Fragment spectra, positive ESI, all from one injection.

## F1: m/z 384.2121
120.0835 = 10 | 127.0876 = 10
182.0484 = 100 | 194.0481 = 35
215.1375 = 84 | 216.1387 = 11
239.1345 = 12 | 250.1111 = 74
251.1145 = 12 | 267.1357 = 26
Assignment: Likely formula C18H29N3O6 ([M+H]+, ion C18H30N3O6+). RT = 6.4 min

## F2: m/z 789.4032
120.0804 = 15 C8H10N+ | 211.1435 = 14 C11H19N2O2+
215.1361 = 14 C8H20N2NaO3+ | 229.1538 = 43 C11H21N2O3+
244.1291 = 30 | 245.1123 = 20
255.1109 = 14 | 307.1254 = 15
344.1751 = 22 | 406.1951 = 100
Assignment: Likely formula C18H29N3O6 ([2M+Na]+, ion C36H58N6NaO12+). This ion alone may not settle the call. RT = 6.5 min

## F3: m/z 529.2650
130.0645 = 7 C9H8N+ | 215.1370 = 2
227.1170 = 80 C14H15N2O+ | 228.1212 = 13
229.1547 = 11 C11H21N2O3+ | 255.1121 = 100 C15H15N2O2+
256.1131 = 15 | 283.1070 = 25 C16H15N2O3+
284.1115 = 5
Assignment: Tentative composition C27H37N4O7+. This ion alone may not settle the call. RT = 6.5 min

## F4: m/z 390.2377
120.0804 = 19 C8H10N+ | 132.0804 = 38 C9H10N+
133.0829 = 5 | 188.1425 = 100 C13H18N+
189.1457 = 12 | 231.1488 = 22 C14H19N2O+
245.1643 = 17 C15H21N2O+ | 273.1578 = 4 C16H21N2O2+
277.1536 = 42 C15H21N2O3+ | 278.1565 = 6
Assignment: Tentative composition C21H32N3O4+. RT = 6.6 min

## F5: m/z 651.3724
133.0826 = 11 | 147.0768 = 20 C5H11N2O3+
147.1018 = 7 C7H15O3+ | 177.1112 = 12
227.1037 = 11 C11H11N6+ | 229.1514 = 9
244.1285 = 100 C10H18N3O4+ | 245.1272 = 17 C14H17N2O2+
309.1800 = 32 | 310.1876 = 8
Assignment: Likely formula C31H50N6O9 ([M+H]+, ion C31H51N6O9+). A better scan would help confirm this. RT = 6.7 min

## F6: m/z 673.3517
133.0858 = 28 | 177.1120 = 13
229.1572 = 30 C16H21O+ | 230.1138 = 14
244.1269 = 11 | 245.1275 = 9 C14H17N2O2+
473.2726 = 10 | 545.2881 = 14
628.3181 = 9 | 673.3522 = 100 C31H50N6NaO9+ (precursor)
Assignment: Likely formula C31H50N6O9 ([M+Na]+, ion C31H50N6NaO9+). A better scan would help confirm this. RT = 6.7 min

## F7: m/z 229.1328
130.0652 = 5 C9H8N+ | 132.0799 = 5 C9H10N+
136.0626 = 7 | 137.0710 = 5 C7H9N2O+ (*c1cnc(C(C)C)c(=O)[nH]1)
159.0910 = 16 C10H11N2+ | 185.1075 = 7 C12H13N2+
213.1008 = 19 C13H13N2O+ | 214.1096 = 100 C13H14N2O+•
215.1128 = 17 | 229.1327 = 61 C14H17N2O+ (precursor)
Assignment: [M+H]+ of C14H16N2O, probably Aureusimine B, CC(C)c1ncc(Cc2ccccc2)[nH]c1=O. Class: Diazines. RT = 6.8 min.
Candidates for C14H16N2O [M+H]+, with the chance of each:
  Aureusimine B, CC(C)c1ncc(Cc2ccccc2)[nH]c1=O: 72%
  something else: 28%

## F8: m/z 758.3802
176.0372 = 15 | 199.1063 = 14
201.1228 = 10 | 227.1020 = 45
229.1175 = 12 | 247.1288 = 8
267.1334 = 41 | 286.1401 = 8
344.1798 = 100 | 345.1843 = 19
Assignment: Tentative composition C37H53N6O11+. What was isolated is the M+1 isotope of that ion. RT = 6.8 min

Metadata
Species: Cutibacterium acnes
MS platform: maXis
Sample metadata: strain: KPA171202; setting: anaerobic culture; treatment: monoculture; medium: BHI liquid medium; method: C18 reversed phase, ESI positive, maXis Q-TOF; material: culture supernatant XAD16 extract
Project: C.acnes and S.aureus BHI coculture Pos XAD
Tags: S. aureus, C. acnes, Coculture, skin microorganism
